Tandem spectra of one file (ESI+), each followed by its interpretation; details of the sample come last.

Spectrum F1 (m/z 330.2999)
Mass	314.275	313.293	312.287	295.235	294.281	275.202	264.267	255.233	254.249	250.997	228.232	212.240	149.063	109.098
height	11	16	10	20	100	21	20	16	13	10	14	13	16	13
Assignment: Tentative formulas, best first: C19H40NO3+ (score 0.81, explains 42%). Top candidate: [M+H]+ of C19H39NO3. Under C19H40NO3+: main product ions: 312.287 C19H38NO2+, 294.281 C19H36NO+, 264.267 C18H34N+, 255.233 C16H31O2+, 254.249 C16H32NO+, 228.232 C14H30NO+. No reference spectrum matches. RT = 5.1 min

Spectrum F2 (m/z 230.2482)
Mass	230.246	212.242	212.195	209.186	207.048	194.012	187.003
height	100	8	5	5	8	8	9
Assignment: Tentative composition C14H32NO+. This scan alone may not settle the call. RT = 5.1 min

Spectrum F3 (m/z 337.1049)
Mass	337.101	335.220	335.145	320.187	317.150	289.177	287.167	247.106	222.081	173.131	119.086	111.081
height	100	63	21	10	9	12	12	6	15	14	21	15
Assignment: Fragments with one fitting formula: 119.086 C9H11+, 111.081 C7H11O+. No formula scored well. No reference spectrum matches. RT = 5.1 min

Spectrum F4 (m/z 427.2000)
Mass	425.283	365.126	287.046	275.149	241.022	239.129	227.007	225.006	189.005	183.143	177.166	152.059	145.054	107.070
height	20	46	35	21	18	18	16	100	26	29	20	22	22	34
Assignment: The ion is C18H35O9S+. This scan alone may not settle the call. RT = 5.2 min

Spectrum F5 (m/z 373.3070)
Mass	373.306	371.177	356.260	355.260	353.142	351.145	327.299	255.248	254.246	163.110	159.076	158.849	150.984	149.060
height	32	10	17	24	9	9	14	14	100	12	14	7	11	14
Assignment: Likely formula C20H40N2O4 ([M+H]+, ion C20H41N2O4+). RT = 5.2 min.
Fragment ions: 373.306 C20H41N2O4+ precursor | 327.299 C19H39N2O2+ loss of CH2O2 | 254.246 C16H32NO+ | 163.110 C11H15O+ | 159.076 C6H11N2O3+ | 149.060 C9H9O2+
Candidates for C20H40N2O4 [M+H]+, with the chance of each: CCCCCCCCCCCCCC(=O)NCCN(CCO)CC(=O)O 46% | other 54%

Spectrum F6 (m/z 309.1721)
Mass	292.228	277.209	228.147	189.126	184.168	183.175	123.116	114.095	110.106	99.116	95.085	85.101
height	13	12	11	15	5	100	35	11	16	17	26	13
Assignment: Likely formula C14H28O5S ([M+H]+, ion C14H29O5S+). RT = 5.2 min.
Fragment ions: 189.126 C13H17O+ | 183.175 C12H23O+ | 123.116 C9H15+ | 99.116 C7H15+ | 95.085 C7H11+ | 85.101 C6H13+
Candidates for C14H28O5S [M+H]+, with the chance of each: 2-dodecanoyloxyethanesulfonic acid, CCCCCCCCCCCC(=O)OCCS(=O)(=O)O 36% | other 64%

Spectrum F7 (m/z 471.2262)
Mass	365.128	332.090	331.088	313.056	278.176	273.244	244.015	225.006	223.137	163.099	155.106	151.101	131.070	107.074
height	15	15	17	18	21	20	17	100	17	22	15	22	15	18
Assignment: Tentative composition C20H39O10S+. This scan alone may not settle the call. RT = 5.2 min

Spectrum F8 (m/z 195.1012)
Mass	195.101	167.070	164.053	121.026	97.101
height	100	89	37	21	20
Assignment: Likely formula C11H14O3 ([M+H]+, ion C11H15O3+). RT = 5.2 min.
Fragment ions: 195.101 C11H15O3+ precursor | 167.070 C9H11O3+ loss of C2H4 | 97.101 C7H13+ loss of C4H2O3
Candidates for C11H14O3 [M+H]+, with the chance of each: CCOc1cc2c(OC)cc1CCO2 15% | ethyl 3-oxobicyclo[2.2.2]oct-4-ene-2-carboxylate, CCOC(=O)C1C(=O)C2=CCC1CC2 5% | ethyl 3-hydroxybicyclo[2.2.2]octa-2,5-diene-2-carboxylate, CCOC(=O)C1=C(O)C2C=CC1CC2 3% | other 77%

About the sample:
Sample origin: Homo sapiens
Acquired on: maXis
Preparation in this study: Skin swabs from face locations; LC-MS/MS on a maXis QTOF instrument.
Sample metadata: time: day 14, 0 hours after use; material: facial skin swab; treatment: Colgate facial cleanser
Title: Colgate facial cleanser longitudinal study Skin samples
Keywords: Facial cleanser, skin, temporal
Repository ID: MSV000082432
